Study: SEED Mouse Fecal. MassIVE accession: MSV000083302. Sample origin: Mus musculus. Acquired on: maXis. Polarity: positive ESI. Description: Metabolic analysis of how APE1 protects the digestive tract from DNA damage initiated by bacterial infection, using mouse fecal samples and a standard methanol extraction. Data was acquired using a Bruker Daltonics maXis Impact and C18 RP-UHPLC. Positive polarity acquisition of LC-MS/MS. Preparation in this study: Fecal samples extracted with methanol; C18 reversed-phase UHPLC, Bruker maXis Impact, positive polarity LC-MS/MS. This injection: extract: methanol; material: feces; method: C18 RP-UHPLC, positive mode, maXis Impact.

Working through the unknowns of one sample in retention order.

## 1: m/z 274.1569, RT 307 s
107.0854 14 C8H11+
109.1016 26 C8H13+
135.0794 19 C7H9N3+•
137.0970 17 C9H13O+
139.0755 21 C8H11O2+
149.1322 23 C11H17+
151.1470 31
167.1433 20
195.1391 100
196.1411 14
Annotation: Tentative composition C15H20N3O2+. The call may need more than this one scan. (p = 0.52)

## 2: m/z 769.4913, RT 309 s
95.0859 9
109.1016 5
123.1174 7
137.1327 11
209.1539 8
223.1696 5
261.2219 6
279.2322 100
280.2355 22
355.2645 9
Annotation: Low-mass fragments fit 137.1327 C10H17+, 123.1174 C9H15+, 109.1016 C8H13+, 95.0859 C7H11+. No formula scored well. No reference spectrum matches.

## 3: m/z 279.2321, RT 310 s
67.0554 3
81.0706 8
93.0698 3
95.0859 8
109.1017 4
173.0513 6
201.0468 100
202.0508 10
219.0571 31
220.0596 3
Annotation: The ion is C18H31O2+. A better scan would help confirm this. Some main peaks are unassigned, so the spectrum may be mixed.

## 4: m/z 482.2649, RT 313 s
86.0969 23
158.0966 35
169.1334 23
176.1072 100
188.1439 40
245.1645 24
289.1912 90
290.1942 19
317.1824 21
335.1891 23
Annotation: Low-mass fragments fit 158.0966 C11H12N+, 86.0969 C5H12N+. Commonly read as 86.0969 (leucine or isoleucine immonium), though other structures fit. No formula scored well. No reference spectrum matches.

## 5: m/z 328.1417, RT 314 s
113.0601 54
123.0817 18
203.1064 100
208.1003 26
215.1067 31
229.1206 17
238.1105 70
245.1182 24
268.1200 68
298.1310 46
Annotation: Reads as calcium adduct ion (CaC14H26NO5+). (p = 0.55)

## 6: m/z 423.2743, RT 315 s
93.0697 34 C7H9+
130.0656 94
145.1013 30 C11H13+
147.1164 45 C11H15+
159.1178 41 C12H15+
168.1024 30
323.2364 34 C23H31O+
341.2472 89 C23H33O2+
351.2322 42 C24H31O2+
405.2647 100 C24H37O5+
Annotation: Tentative composition C24H39O6+. A better scan would help confirm this. (p = 0.78)

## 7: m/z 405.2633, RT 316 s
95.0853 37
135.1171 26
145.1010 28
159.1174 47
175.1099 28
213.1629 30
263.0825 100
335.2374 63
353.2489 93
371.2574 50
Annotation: Tentative composition C24H37O5+. A better scan would help confirm this.

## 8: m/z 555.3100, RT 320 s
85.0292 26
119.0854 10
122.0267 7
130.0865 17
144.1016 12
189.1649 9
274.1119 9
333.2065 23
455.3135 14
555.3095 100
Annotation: Low-mass fragments fit 119.0854 C9H11+, 85.0292 C4H5O2+. Formula candidates: C28H47N2O7S+ (100% of fragment height). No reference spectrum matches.

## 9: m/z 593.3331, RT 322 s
124.0765 4
180.1020 100 C10H14NO2+
181.1059 12
188.0702 3
238.0862 5 C15H12NO2+
303.1705 35 C17H23N2O3+
304.1729 7
323.1758 3
415.2831 3
468.2498 5 C26H34N3O5+
Annotation: [M+H]+ of C33H44N4O6; best candidate, uncertain: Urobilinogen, CCC1=C(C)C(Cc2[nH]c(Cc3[nH]c(CC4NC(=O)C(C)=C4CC)c(C)c3CCC(=O)O)c(CCC(=O)O)c2C)NC1=O. (p = 0.63).
Structure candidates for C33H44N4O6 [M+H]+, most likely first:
Urobilinogen, CCC1=C(C)C(Cc2[nH]c(Cc3[nH]c(CC4NC(=O)C(C)=C4CC)c(C)c3CCC(=O)O)c(CCC(=O)O)c2C)NC1=O: 0.63
CCC1=C(C)C(Cc2[nH]c(Cc3[nH]c(CC4NC(=O)C(CC)=C4C)c(C)c3CCC(=O)O)c(CCC(=O)O)c2C)NC1=O: 0.06
something else: 0.31

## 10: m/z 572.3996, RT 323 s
103.0752 10 C5H11O2+
117.0892 6
123.0422 8
131.0705 100 C6H11O3+
132.0745 7
175.1332 5 C9H19O3+
181.0840 7
189.1127 7 C9H17O4+
492.3332 6
505.3348 32 C26H49O9+
Annotation: C27H58NO11+; most likely C27H54O11 as [M+NH4]+. No structure assigned. (p = 0.79).
Structure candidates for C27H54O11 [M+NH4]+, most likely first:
CC(O)COC(C)COC(C)COC(C)COC(C)COC(C)COC(C)COC(C)COC(C)C(=O)O (in silico): 0.16
CC(O)COC(C)COC(C)COC(C)C(=O)OC(C)COC(C)COC(C)COC(C)COC(C)CO: 0.15
CC(O)COC(C)COC(C)COC(C)COC(C)COC(C)COC(C)COC(C)COCCC(=O)O: 0.04
something else: 0.65

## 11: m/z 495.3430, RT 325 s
128.0703 19 C6H10NO2+
183.1856 35 C11H23N2+
255.1700 100 C13H23N2O3+
256.1734 17
320.2210 20 C19H30NO3+
331.2286 15 C21H31O3+
334.2374 16 C20H32NO3+
432.3111 32 C26H42NO4+
477.3324 46 C27H45N2O5+
495.3426 29
Annotation: Tentative composition C27H47N2O6+. (p = 0.83)

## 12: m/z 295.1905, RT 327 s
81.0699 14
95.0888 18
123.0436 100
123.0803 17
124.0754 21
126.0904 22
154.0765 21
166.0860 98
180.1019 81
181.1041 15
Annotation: Low-mass fragments fit 81.0699 C6H9+. No formula scored well. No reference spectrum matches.

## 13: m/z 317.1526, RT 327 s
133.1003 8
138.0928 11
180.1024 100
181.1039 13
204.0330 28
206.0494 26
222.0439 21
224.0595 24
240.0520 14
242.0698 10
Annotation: No formula scored well. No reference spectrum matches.

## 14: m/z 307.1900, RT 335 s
95.0854 12 C7H11+
109.1024 6 C8H13+
123.0810 19 C8H11O+
123.1175 6 C9H15+
133.1022 6 C10H13+
149.0956 69 C10H13O+
151.0755 100 C9H11O2+
152.0791 10
191.1058 11 C12H15O2+
305.1508 8
Annotation: [M+H]+ of C18H26O4; best candidate, uncertain: 5'-Carboxy-gamma-chromanol, Cc1c(O)cc2c(c1C)OC(C)(CCCC(C)C(=O)O)CC2. (p = 0.53).
Structure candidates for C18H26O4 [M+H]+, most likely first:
5'-Carboxy-gamma-chromanol, Cc1c(O)cc2c(c1C)OC(C)(CCCC(C)C(=O)O)CC2: 0.53
something else: 0.47

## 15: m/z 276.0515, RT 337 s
91.0552 8 C7H7+
107.0858 12 C8H11+
133.1023 7
147.1175 9
159.0275 48 C10H7S+
177.0859 6
225.1314 11
228.0480 100 C13H10NOS+
229.0513 15
274.2724 11
Annotation: Tentative composition C14H14NOS2+. (p = 0.72)

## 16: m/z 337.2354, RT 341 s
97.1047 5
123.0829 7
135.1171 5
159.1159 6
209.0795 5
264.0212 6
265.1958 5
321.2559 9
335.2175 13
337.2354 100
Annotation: Tentative composition C20H33O4+. A better scan would help confirm this.

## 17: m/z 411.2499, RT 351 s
95.0869 12
109.1013 13 C8H13+
119.0870 17
121.0998 13
135.1163 18 C10H15+
147.1175 16 C11H15+
159.1161 13 C12H15+
355.2614 22
356.2661 19
411.2495 100 C24H36NaO4+ precursor
Annotation: Tentative composition C24H36NaO4+. A better scan would help confirm this. (p = 0.78)

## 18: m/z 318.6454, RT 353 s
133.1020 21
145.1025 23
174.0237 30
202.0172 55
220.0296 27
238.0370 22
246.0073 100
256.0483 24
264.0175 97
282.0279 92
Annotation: No formula scored well. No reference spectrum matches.

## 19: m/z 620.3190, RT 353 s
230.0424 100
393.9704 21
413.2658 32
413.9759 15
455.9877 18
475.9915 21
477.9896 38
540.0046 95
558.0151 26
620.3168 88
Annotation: Tentative composition C34H47NNaO8+. Another ion of the same compound would help confirm this. Some main peaks are unassigned, so the spectrum may be mixed.

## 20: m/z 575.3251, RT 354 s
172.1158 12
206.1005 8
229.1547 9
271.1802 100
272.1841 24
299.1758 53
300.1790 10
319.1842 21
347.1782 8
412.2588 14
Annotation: No formula scored well. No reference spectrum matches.

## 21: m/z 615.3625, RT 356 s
162.0551 62 C9H8NO2+
163.0584 7
190.0499 41 C10H8NO3+
191.0532 5
208.0603 100 C10H10NO4+
209.0638 12
230.0420 16 C9H10O7+•
355.2632 60 C24H35O2+
356.2665 13
413.2645 7 C21H37N2O6+
Annotation: Tentative composition C34H51N2O8+. (p = 0.65)

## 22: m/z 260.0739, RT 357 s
175.0452 7
200.0701 8 C12H10NO2+
203.0399 24 C11H9NOS+•
212.0706 5 C13H10NO2+
216.0478 20 C12H10NOS+
228.0479 5 C13H10NOS+
230.0272 14 C12H8NO2S+
245.0503 100 C13H11NO2S+•
246.0537 13
260.0732 7 C14H14NO2S+ precursor
Annotation: C14H14NO2S+; most likely C14H13NO2S as [M+H]+. No structure assigned. (p = 0.88)

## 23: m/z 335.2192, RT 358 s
99.0442 9 C5H7O2+
119.0849 4 C9H11+
123.0809 18 C8H11O+
133.1002 5 C10H13+
151.0749 100 C9H11O2+
152.0789 13
177.0896 6
191.1083 15
192.1125 5
335.2209 12 C20H31O4+ precursor
Annotation: Tentative composition C20H31O4+. A better scan would help confirm this. (p = 0.66)

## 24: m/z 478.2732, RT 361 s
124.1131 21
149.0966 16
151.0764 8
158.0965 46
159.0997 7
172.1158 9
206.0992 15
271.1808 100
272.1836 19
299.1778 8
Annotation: Low-mass fragments fit 158.0965 C11H12N+, 151.0764 C9H11O2+, 124.1131 C8H14N+. Formula candidates: C25H40N3O4S+ (94% of fragment height). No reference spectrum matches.

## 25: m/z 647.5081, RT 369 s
95.0864 7 C7H11+
109.1011 7 C8H13+
123.1163 6 C9H15+
243.2105 8 C18H27+
261.2216 24 C18H29O+
262.2235 5
279.2321 100 C18H31O2+
280.2354 21
297.2419 31 C18H33O3+
298.2474 5
Annotation: Tentative composition C36H71O9+. (p = 0.57)

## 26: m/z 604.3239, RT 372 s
123.0430 3
146.0589 4 C7H9NNaO+
192.0661 9 C10H10NO3+
193.0688 4
214.0472 100 C10H9NNaO3+
215.0513 10
355.2635 3
413.2662 40
414.2694 11
604.3232 87 C34H47NNaO7+ precursor
Annotation: Tentative composition C34H47NNaO7+. (p = 0.64).
Structure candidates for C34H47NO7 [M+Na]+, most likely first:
CC(CCC(=O)O)C1CCC2C3C(O)CC4CC(OC(=O)CC5C(=O)Nc6ccccc65)CCC4(C)C3CC(O)C12C (in silico): 0.23
something else: 0.77

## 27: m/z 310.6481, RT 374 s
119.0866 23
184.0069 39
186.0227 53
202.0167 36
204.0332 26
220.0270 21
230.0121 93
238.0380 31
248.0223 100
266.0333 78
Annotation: No formula scored well. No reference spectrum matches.

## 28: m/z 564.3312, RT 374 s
123.0425 11
123.0804 11 C8H11O+
137.0585 13
146.0604 100 C9H8NO+
147.0621 10
174.0558 60 C10H8NO2+
192.0653 58 C10H10NO3+
211.0945 9
355.2627 96 C24H35O2+
356.2683 23
Annotation: C34H46NO6+; most likely C34H45NO6 as [M+H]+. No structure assigned. (p = 0.83).
Structure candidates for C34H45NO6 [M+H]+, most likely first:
CC(CCC(=O)O)C1CCC2C3C(=O)CC4CC(OC(=O)CC5C(=O)Nc6ccccc65)CCC4(C)C3CCC12C (in silico): 0.19
something else: 0.81

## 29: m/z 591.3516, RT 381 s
188.1432 38 C13H18N+
222.1276 69 C16H16N+
223.1316 13
229.1544 12 C11H21N2O3+
301.1541 5 C17H21N2O3+
335.2111 100 C22H27N2O+
336.2150 27
363.2067 47 C23H27N2O2+
364.2107 10
476.2865 8
Annotation: Tentative composition C34H47N4O5+. (p = 0.63)

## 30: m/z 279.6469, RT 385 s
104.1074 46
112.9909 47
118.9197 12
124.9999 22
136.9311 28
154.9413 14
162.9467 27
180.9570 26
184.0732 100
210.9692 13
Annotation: No formula scored well. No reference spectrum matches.
